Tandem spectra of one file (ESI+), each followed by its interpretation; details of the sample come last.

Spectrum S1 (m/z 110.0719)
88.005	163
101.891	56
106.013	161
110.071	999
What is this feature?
Best ion formula, uncertain: C5H8N3+. This scan alone may not settle the call. Eluted at 543 s.

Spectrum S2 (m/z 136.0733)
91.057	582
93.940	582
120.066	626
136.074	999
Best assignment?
Composition C6H11NNaO+; not identified further. This ion alone may not settle the call. Eluted at 588 s.

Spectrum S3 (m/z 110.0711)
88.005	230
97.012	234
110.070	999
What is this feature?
Composition C5H8N3+; not identified further. This scan alone may not settle the call. Eluted at 597 s.

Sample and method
Sample origin: Homo sapiens
Acquired on: maXis (Bruker Daltonics maXis series)
Preparation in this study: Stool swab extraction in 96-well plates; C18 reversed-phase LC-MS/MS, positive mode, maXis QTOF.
Material: human stool
Data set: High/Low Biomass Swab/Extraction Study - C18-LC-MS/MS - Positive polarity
Tags: HighBiomass, LowBiomass
